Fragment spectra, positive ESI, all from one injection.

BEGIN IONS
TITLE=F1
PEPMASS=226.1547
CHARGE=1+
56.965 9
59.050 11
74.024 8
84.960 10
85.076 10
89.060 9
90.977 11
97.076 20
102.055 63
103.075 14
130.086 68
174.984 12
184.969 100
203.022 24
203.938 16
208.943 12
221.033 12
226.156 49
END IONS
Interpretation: Fragment formulas: 130.086 C6H12NO2+, 103.075 C5H11O2+, 102.055 C4H8NO2+, 97.076 C5H9N2+, 85.076 C4H9N2+, 59.050 C3H7O+. Best ion formula, uncertain: C11H20N3O2+. tR 1.2 min.

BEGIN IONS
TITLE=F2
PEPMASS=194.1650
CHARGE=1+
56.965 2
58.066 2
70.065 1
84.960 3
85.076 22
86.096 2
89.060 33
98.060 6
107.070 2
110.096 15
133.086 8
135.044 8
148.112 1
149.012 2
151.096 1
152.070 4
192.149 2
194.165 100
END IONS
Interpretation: Main product ions: 110.096 C7H12N+, 86.096 C5H12N+, 85.076 C4H9N2+, 58.066 C3H8N+. Best ion formula, uncertain: C11H20N3+. tR 0.9 min.

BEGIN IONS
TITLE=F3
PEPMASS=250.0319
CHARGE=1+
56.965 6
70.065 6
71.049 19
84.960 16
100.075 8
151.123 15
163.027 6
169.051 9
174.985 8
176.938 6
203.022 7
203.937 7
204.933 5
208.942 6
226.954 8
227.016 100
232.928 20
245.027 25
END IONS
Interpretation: Small ions: 71.049 C4H7O+. Formula: undetermined. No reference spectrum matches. tR 1.0 min.

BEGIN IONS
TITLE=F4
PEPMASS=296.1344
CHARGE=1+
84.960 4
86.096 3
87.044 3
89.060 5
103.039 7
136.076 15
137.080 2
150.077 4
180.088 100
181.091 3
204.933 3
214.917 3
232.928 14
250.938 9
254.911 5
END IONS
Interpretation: Main product ions: 180.088 C7H10N5O+, 136.076 C8H10NO+, 103.039 C4H7O3+. Best ion formula, uncertain: C12H18N5O4+. Confidence 0.65. tR 1.7 min.

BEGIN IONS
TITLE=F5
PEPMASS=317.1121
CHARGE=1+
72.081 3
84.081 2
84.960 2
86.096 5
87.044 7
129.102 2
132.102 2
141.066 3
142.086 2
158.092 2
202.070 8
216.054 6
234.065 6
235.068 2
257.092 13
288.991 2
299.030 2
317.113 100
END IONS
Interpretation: Neutral losses: C2H4O2 to 257.092. Small ions: 87.044 C4H7O2+, 86.096 C5H12N+, 72.081 C4H10N+. Possible markers: 86.096 (leucine or isoleucine immonium). Formula: undetermined. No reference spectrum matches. tR 0.8 min.

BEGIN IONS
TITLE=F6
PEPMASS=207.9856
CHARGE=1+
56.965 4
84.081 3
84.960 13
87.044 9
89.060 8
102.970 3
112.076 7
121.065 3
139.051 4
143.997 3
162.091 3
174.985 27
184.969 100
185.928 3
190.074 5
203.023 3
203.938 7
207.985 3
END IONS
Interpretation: Reads as calcium adduct ion (CaC6H6N3OS+). Confidence 0.63. tR 0.8 min.

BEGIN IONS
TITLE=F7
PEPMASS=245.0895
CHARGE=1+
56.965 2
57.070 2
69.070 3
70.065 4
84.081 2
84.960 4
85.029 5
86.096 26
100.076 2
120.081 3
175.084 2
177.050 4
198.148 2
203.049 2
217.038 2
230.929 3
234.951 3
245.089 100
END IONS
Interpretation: Small ions: 86.096 C5H12N+, 85.029 C4H5O2+, 70.065 C4H8N+. Possible markers: 86.096 (leucine or isoleucine immonium), 70.065 (proline immonium). Candidate ion formulas, none certain: C6H18N2O6P+ 0.11. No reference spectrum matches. tR 1.6 min.

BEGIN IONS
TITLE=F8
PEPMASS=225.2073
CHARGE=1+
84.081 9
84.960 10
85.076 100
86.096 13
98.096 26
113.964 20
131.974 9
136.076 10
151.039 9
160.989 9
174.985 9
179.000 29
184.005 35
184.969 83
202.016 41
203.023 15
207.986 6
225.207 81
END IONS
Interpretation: Small ions: 98.096 C6H12N+, 86.096 C5H12N+, 85.076 C4H9N2+. Formula: undetermined. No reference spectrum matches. tR 0.9 min.

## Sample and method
Species: Homo sapiens
Acquired on: Q Exactive
Study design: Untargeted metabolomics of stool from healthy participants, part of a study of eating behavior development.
Extract: ethanol-water (9:1)
Material: stool
Clinical group: healthy
Method: C18 RP-UHPLC, Q Exactive, positive mode
Project: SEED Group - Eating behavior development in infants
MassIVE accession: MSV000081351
